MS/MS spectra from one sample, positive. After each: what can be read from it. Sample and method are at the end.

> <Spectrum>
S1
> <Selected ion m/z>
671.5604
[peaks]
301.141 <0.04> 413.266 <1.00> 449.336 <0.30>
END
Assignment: The ion is C41H76NaO5+. This ion alone may not settle the call. RT = 8.5 min

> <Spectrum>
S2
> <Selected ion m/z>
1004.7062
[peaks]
313.274 <0.04> [C19H37O3+] 341.306 <0.04> [C21H41O3+] 579.536 <0.36> [C37H71O4+] 614.573 <0.05> [C37H76NO5+]
863.694 <0.64> [C59H91O4+] 946.732 <0.05> 1004.716 <1.00> [C61H99NO8P+ precursor]
END
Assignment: Best ion formula, uncertain: C61H99NO8P+. A better scan would help confirm this. Confidence 0.68. RT = 8.4 min

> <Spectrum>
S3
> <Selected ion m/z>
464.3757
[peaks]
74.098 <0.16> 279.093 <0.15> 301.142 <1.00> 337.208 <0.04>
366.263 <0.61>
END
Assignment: Best ion formula, uncertain: C28H50NO4+. A better scan would help confirm this. Much of the strong signal is not assigned to this ion. RT = 8.6 min

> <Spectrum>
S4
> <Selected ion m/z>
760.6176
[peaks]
184.073 <0.71> [C5H15NO4P+] 264.273 <0.05> 282.276 <0.06> 300.292 <0.06> [C18H38NO2+]
366.265 <0.11> [C21H36NO4+] 413.266 <0.79> [C19H42O7P+] 589.530 <0.06> [C35H74O4P+] 604.602 <0.05> [C40H78NO2+]
619.598 <0.40> 622.615 <0.45> [C40H80NO3+] 640.624 <1.00> [C40H82NO4+]
END
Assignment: Best ion formula, uncertain: C43H87NO7P+. Likely class: Glycerophospholipids. A better scan would help confirm this. Confidence 0.88. RT = 8.2 min

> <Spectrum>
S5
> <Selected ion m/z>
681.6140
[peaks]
59.062 <0.27> 339.290 <0.20> [C21H39O3+] 341.307 <0.23> [C21H41O3+] 496.274 <0.05>
552.326 <0.07> 579.535 <0.16> [C37H71O4+] 604.602 <0.10> [C40H78NO2+ loss of CH3NO3] 605.549 <0.99> [C39H73O4+ loss of C2H8N2O]
608.395 <0.12> 640.592 <0.37> [C39H78NO5+ loss of C2H3N] 664.457 <0.38> 677.461 <0.07>
677.546 <1.00> 677.638 <0.10>
END
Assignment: The ion is C41H81N2O5+. This ion alone may not settle the call. Confidence 0.96. RT = 8.4 min

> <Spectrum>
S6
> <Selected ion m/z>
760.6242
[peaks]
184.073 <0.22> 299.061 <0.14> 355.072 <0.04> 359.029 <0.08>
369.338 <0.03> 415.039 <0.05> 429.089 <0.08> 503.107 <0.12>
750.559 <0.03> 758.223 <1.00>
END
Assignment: Best ion formula, uncertain: C43H87NO7P+. RT = 8.5 min

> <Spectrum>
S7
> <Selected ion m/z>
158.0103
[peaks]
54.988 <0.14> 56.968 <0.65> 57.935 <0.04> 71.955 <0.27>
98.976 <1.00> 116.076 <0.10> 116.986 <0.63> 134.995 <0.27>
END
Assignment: Reads as inorganic or metal-containing ion. Confidence 0.80. RT = 8.5 min

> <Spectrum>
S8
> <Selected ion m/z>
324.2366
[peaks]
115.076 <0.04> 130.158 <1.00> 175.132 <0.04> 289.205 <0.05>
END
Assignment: Ranked ion formulas (unconfirmed): C19H34NOS+ (44% of fragment height); C15H34NO6+ (66% of fragment height). Fragments with one fitting formula: 130.158 C8H20N+. RT = 8.5 min

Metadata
Organism or sample type: Mus musculus
Sample metadata: genotype: Abca1/Abcg1 double knockout, rod specific; time: 1 year old; material: retinal tissue
Data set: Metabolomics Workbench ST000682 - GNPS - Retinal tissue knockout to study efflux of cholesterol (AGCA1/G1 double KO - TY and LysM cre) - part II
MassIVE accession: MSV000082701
